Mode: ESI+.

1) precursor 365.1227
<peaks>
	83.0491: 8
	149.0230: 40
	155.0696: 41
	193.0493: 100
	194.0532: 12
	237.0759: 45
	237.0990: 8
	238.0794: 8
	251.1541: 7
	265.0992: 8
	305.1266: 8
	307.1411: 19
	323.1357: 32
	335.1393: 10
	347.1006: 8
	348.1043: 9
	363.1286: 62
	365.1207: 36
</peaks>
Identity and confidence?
Best ion formula, uncertain: C18H21O8+. Another ion of the same compound would help confirm this. Estimated probability 0.90. Eluted at 22.9 min.
Assigned peaks: 365.1207 = C18H21O8+ precursor | 237.0759 = C12H13O5+ | 193.0493 = C10H9O4+ | 155.0696 = C8H11O3+ | 149.0230 = C8H5O3+ | 83.0491 = C5H7O+

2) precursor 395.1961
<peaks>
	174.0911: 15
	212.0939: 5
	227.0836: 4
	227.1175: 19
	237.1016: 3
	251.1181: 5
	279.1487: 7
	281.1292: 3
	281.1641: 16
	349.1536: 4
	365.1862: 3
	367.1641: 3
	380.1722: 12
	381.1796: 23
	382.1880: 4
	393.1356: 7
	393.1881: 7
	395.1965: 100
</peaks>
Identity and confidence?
C23H27N2O4+; most likely C23H26N2O4 as [M+H]+. No structure assigned. Estimated probability 0.87. Eluted at 22.8 min.
Assigned peaks: 395.1965 = C23H27N2O4+ precursor | 382.1880 = C22H26N2O4+• | 381.1796 = C22H25N2O4+ | 380.1722 = C22H24N2O4+• | 367.1641 = C21H23N2O4+ | 365.1862 = C22H25N2O3+ | 349.1536 = C21H21N2O3+ | 281.1641 = C18H21N2O+ | 281.1292 = C17H17N2O2+ | 279.1487 = C18H19N2O+ | 251.1181 = C16H15N2O+ | 237.1016 = C15H13N2O+ | 227.1175 = C14H15N2O+ | 212.0939 = C13H12N2O+• | 174.0911 = C11H12NO+

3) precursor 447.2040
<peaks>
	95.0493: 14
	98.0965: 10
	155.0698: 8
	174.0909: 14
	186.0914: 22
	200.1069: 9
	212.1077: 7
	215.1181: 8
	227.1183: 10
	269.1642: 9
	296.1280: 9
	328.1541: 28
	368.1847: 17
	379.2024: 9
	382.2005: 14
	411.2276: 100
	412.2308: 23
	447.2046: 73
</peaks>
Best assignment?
Best ion formula, uncertain: C24H32ClN2O4+. Estimated probability 0.75. Eluted at 22.8 min.
Assigned peaks: 447.2046 = C24H32ClN2O4+ precursor | 411.2276 = C24H31N2O4+ | 382.2005 = C23H28NO4+ | 368.1847 = C22H26NO4+ | 328.1541 = C19H22NO4+ | 296.1280 = C18H18NO3+ | 227.1183 = C14H15N2O+ | 215.1181 = C13H15N2O+ | 212.1077 = C14H14NO+ | 200.1069 = C13H14NO+ | 186.0914 = C12H12NO+ | 174.0909 = C11H12NO+ | 155.0698 = C8H11O3+ | 98.0965 = C6H12N+ | 95.0493 = C6H7O+

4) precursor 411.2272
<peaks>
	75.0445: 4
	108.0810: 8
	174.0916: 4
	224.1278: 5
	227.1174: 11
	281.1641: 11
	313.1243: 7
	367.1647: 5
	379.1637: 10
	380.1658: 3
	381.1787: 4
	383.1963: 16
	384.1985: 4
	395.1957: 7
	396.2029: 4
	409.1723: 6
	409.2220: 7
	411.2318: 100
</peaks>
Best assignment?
Losses from the precursor: C2H4 to 383.1963. Low-mass fragments fit 108.0810 C7H10N+, 75.0445 C3H7O2+. Ranked ion formulas (unconfirmed): C24H31N2O4+, score 0.13. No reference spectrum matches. Eluted at 22.9 min.

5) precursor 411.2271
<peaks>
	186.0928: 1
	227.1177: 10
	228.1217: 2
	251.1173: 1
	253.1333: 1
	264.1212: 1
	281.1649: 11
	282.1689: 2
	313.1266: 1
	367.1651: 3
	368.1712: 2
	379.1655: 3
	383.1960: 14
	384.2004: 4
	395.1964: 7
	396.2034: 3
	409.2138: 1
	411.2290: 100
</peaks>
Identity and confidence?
Best ion formula, uncertain: C24H31N2O4+. Estimated probability 0.72. Eluted at 22.9 min.
Assigned peaks: 411.2290 = C24H31N2O4+ precursor | 396.2034 = C23H28N2O4+• | 395.1964 = C23H27N2O4+ | 383.1960 = C22H27N2O4+ | 368.1712 = C21H24N2O4+• | 367.1651 = C21H23N2O4+ | 281.1649 = C18H21N2O+ | 253.1333 = C16H17N2O+ | 251.1173 = C16H15N2O+ | 227.1177 = C14H15N2O+

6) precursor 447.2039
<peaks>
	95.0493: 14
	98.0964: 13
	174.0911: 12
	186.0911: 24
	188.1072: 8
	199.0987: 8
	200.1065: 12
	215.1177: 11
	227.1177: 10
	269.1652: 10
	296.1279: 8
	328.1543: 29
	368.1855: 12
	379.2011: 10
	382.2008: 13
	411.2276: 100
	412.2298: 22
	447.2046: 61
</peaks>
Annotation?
Best ion formula, uncertain: C24H32ClN2O4+. Estimated probability 0.75. Eluted at 22.8 min.
Assigned peaks: 447.2046 = C24H32ClN2O4+ precursor | 411.2276 = C24H31N2O4+ | 382.2008 = C23H28NO4+ | 379.2011 = C23H27N2O3+ | 368.1855 = C22H26NO4+ | 328.1543 = C19H22NO4+ | 296.1279 = C18H18NO3+ | 227.1177 = C14H15N2O+ | 215.1177 = C13H15N2O+ | 200.1065 = C13H14NO+ | 199.0987 = C10H16ClN2+ | 188.1072 = C12H14NO+ | 186.0911 = C12H12NO+ | 174.0911 = C11H12NO+ | 98.0964 = C6H12N+ | 95.0493 = C6H7O+

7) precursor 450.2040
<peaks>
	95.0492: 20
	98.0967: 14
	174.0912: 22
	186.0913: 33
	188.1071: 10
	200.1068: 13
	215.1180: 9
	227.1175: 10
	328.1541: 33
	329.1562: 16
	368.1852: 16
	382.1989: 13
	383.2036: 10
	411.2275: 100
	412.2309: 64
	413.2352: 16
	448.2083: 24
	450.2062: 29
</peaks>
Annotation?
Low-mass fragments fit 98.0967 C6H12N+. No confident formula. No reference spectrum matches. Eluted at 22.8 min.

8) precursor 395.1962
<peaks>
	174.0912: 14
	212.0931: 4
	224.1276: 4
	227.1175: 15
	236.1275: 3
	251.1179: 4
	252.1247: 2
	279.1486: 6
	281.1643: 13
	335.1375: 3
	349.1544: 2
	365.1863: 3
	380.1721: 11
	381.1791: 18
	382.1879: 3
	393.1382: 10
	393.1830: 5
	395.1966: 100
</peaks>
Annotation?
C23H27N2O4+; most likely C23H26N2O4 as [M+H]+. No structure assigned. Estimated probability 0.87. Eluted at 22.8 min.
Assigned peaks: 395.1966 = C23H27N2O4+ precursor | 382.1879 = C22H26N2O4+• | 381.1791 = C22H25N2O4+ | 380.1721 = C22H24N2O4+• | 365.1863 = C22H25N2O3+ | 349.1544 = C21H21N2O3+ | 335.1375 = C20H19N2O3+ | 281.1643 = C18H21N2O+ | 279.1486 = C18H19N2O+ | 252.1247 = C13H18NO4+ | 251.1179 = C16H15N2O+ | 236.1275 = C13H18NO3+ | 227.1175 = C14H15N2O+ | 224.1276 = C12H18NO3+ | 212.0931 = C10H14NO4+ | 174.0912 = C11H12NO+

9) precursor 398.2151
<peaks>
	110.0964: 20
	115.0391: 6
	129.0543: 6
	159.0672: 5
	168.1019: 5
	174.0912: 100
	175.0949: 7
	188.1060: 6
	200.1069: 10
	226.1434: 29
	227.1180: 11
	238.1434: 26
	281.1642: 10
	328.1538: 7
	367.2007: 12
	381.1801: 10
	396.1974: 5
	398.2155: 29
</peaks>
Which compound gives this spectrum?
C23H29N2O4+; most likely C23H28N2O4 as [M+H]+. No structure assigned. What was isolated is the M+1 isotope of that ion. Estimated probability 0.84. Eluted at 22.9 min.

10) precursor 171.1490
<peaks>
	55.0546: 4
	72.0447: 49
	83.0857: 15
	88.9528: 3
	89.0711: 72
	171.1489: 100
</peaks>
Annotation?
C9H19N2O+; most likely C9H18N2O as [M+H]+. No structure assigned. Estimated probability 0.90. Eluted at 22.8 min.
Ranked candidates for C9H18N2O [M+H]+: 14% 3-Cyclohexyl-1,1-dimethylurea, CN(C)C(=O)NC1CCCCC1 | 86% something else
Assigned peaks: 171.1489 = C9H19N2O+ precursor | 89.0711 = C3H9N2O+ | 83.0857 = C6H11+ | 72.0447 = C3H6NO+ | 55.0546 = C4H7+

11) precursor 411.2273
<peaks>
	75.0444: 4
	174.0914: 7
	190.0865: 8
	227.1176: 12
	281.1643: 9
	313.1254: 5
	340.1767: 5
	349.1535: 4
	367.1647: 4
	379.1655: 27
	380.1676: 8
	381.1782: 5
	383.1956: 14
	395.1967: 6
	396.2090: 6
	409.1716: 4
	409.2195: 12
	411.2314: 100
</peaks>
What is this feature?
Losses from the precursor: C2H4 to 383.1956. Low-mass fragments fit 75.0444 C3H7O2+. No confident formula. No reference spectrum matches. Eluted at 22.8 min.

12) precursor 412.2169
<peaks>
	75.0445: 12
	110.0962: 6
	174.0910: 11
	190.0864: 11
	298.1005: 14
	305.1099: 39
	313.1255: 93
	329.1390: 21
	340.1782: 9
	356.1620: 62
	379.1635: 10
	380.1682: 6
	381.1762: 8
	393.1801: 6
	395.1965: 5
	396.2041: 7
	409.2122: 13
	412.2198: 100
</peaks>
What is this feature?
Low-mass fragments fit 110.0962 C7H12N+, 75.0445 C3H7O2+. No confident formula. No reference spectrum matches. Eluted at 22.8 min.

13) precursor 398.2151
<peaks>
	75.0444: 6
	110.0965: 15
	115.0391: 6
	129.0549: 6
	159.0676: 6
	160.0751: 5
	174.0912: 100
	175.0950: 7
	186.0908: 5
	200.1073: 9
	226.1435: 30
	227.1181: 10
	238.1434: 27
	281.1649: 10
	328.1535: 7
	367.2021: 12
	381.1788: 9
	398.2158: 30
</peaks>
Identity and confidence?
C23H29N2O4+; most likely C23H28N2O4 as [M+H]+. No structure assigned. What was isolated is the M+1 isotope of that ion. Estimated probability 0.81. Eluted at 22.9 min.

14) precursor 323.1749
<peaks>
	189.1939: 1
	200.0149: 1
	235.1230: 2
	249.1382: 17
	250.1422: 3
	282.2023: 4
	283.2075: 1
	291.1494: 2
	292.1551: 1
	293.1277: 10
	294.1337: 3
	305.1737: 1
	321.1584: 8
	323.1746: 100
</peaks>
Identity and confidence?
C20H23N2O2+; most likely C20H22N2O2 as [M+H]+. No structure assigned. Estimated probability 0.87. Eluted at 22.8 min.
Assigned peaks: 323.1746 = C20H23N2O2+ precursor | 293.1277 = C18H17N2O2+ | 291.1494 = C19H19N2O+ | 249.1382 = C17H17N2+ | 235.1230 = C16H15N2+

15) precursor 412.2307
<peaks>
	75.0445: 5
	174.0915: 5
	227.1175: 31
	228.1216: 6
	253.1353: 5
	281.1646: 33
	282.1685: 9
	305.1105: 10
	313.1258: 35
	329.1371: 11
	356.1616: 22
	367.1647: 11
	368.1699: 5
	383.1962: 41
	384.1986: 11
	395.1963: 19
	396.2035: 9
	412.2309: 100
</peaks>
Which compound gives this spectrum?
Best ion formula, uncertain: C24H31N2O4+. What was isolated is the M+1 isotope of that ion. Estimated probability 0.68. Eluted at 22.9 min.

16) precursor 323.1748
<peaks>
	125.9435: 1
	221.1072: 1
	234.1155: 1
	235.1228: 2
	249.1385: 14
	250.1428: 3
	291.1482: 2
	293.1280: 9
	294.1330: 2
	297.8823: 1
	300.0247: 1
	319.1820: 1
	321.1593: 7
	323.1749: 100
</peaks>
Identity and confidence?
C20H23N2O2+; most likely C20H22N2O2 as [M+H]+. No structure assigned. Estimated probability 0.88. Eluted at 22.7 min.
Assigned peaks: 323.1749 = C20H23N2O2+ precursor | 293.1280 = C18H17N2O2+ | 291.1482 = C19H19N2O+ | 249.1385 = C17H17N2+ | 235.1228 = C16H15N2+ | 221.1072 = C15H13N2+

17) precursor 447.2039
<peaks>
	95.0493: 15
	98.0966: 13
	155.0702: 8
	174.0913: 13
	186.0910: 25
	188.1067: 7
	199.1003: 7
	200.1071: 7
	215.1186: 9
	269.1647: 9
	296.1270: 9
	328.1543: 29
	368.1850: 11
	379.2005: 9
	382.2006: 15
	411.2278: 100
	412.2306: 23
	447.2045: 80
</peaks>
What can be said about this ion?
Best ion formula, uncertain: C24H32ClN2O4+. Estimated probability 0.75. Eluted at 22.9 min.
Assigned peaks: 447.2045 = C24H32ClN2O4+ precursor | 411.2278 = C24H31N2O4+ | 382.2006 = C23H28NO4+ | 379.2005 = C23H27N2O3+ | 368.1850 = C22H26NO4+ | 328.1543 = C19H22NO4+ | 296.1270 = C18H18NO3+ | 269.1647 = C17H21N2O+ | 200.1071 = C13H14NO+ | 199.1003 = C10H16ClN2+ | 188.1067 = C12H14NO+ | 186.0910 = C12H12NO+ | 174.0913 = C11H12NO+ | 155.0702 = C8H11O3+ | 98.0966 = C6H12N+ | 95.0493 = C6H7O+

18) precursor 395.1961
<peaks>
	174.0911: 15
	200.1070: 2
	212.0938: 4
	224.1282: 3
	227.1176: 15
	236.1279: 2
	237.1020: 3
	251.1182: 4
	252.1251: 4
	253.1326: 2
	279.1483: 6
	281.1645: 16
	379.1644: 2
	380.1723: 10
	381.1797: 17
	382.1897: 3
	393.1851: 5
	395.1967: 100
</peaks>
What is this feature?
C23H27N2O4+; most likely C23H26N2O4 as [M+H]+. No structure assigned. Estimated probability 0.87. Eluted at 22.9 min.
Assigned peaks: 395.1967 = C23H27N2O4+ precursor | 382.1897 = C22H26N2O4+• | 381.1797 = C22H25N2O4+ | 380.1723 = C22H24N2O4+• | 379.1644 = C22H23N2O4+ | 281.1645 = C18H21N2O+ | 279.1483 = C18H19N2O+ | 253.1326 = C16H17N2O+ | 252.1251 = C16H16N2O+• | 251.1182 = C16H15N2O+ | 237.1020 = C15H13N2O+ | 236.1279 = C13H18NO3+ | 227.1176 = C14H15N2O+ | 224.1282 = C12H18NO3+ | 212.0938 = C13H12N2O+• | 200.1070 = C13H14NO+ | 174.0911 = C11H12NO+

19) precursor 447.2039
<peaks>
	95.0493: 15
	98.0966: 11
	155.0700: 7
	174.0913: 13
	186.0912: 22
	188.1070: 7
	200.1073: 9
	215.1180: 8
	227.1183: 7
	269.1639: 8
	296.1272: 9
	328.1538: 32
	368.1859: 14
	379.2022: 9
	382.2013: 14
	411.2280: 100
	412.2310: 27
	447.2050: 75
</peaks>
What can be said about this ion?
Best ion formula, uncertain: C24H32ClN2O4+. Estimated probability 0.75. Eluted at 22.9 min.
Assigned peaks: 447.2050 = C24H32ClN2O4+ precursor | 411.2280 = C24H31N2O4+ | 382.2013 = C23H28NO4+ | 368.1859 = C22H26NO4+ | 328.1538 = C19H22NO4+ | 296.1272 = C18H18NO3+ | 227.1183 = C14H15N2O+ | 215.1180 = C13H15N2O+ | 200.1073 = C13H14NO+ | 188.1070 = C12H14NO+ | 186.0912 = C12H12NO+ | 174.0913 = C11H12NO+ | 155.0700 = C8H11O3+ | 98.0966 = C6H12N+ | 95.0493 = C6H7O+

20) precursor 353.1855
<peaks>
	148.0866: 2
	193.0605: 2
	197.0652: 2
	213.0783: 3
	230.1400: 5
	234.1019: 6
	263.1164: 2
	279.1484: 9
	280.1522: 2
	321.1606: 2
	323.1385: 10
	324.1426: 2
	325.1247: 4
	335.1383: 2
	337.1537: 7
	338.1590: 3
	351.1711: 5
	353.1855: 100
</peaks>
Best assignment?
C21H25N2O3+; most likely C21H24N2O3 as [M+H]+. No structure assigned. Eluted at 22.8 min.

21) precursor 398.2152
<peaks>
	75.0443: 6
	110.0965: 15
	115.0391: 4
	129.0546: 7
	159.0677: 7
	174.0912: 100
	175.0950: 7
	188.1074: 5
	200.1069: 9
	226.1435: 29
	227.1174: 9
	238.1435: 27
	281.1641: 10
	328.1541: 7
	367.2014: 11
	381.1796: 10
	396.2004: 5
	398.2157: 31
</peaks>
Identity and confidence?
C23H29N2O4+; most likely C23H28N2O4 as [M+H]+. No structure assigned. What was isolated is the M+1 isotope of that ion. Estimated probability 0.75. Eluted at 22.8 min.

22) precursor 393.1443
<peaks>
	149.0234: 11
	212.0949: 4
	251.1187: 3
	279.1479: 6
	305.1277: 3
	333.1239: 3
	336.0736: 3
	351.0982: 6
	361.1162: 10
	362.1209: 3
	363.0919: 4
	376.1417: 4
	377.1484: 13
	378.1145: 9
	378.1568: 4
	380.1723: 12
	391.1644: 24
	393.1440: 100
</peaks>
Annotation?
Losses from the precursor: C3H6 to 351.0982, C2H4O2 to 333.1239. No confident formula. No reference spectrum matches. Eluted at 22.8 min.

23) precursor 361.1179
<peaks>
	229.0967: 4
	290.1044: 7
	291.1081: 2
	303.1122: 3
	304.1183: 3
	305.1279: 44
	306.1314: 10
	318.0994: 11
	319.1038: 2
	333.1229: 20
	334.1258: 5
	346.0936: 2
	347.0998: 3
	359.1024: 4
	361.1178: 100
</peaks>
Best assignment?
Best ion formula, uncertain: C21H17N2O4+. Estimated probability 0.64. Eluted at 22.9 min.
Assigned peaks: 361.1178 = C21H17N2O4+ precursor | 333.1229 = C20H17N2O3+ | 318.0994 = C19H14N2O3+• | 305.1279 = C19H17N2O2+ | 303.1122 = C19H15N2O2+ | 290.1044 = C18H14N2O2+• | 229.0967 = C13H13N2O2+

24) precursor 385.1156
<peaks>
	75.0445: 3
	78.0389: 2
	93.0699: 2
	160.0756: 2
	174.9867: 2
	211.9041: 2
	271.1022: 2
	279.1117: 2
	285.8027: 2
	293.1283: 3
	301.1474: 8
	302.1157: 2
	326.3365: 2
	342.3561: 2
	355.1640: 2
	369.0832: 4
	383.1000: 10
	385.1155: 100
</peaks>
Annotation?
Low-mass fragments fit 93.0699 C7H9+, 75.0445 C3H7O2+. No confident formula. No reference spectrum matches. Eluted at 22.8 min.

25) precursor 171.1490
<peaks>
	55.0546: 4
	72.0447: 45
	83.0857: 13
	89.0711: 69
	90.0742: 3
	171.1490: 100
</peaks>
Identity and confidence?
C9H19N2O+; most likely C9H18N2O as [M+H]+. No structure assigned. Estimated probability 0.89. Eluted at 22.9 min.
Ranked candidates for C9H18N2O [M+H]+: 14% 3-Cyclohexyl-1,1-dimethylurea, CN(C)C(=O)NC1CCCCC1 | 86% something else
Assigned peaks: 171.1490 = C9H19N2O+ precursor | 89.0711 = C3H9N2O+ | 83.0857 = C6H11+ | 72.0447 = C3H6NO+ | 55.0546 = C4H7+

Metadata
Sample origin: Mitragyna speciosa
Instrument: Q Exactive Plus
Method: positive mode, Q Exactive Plus
Strain: red vein
Material: leaf
Data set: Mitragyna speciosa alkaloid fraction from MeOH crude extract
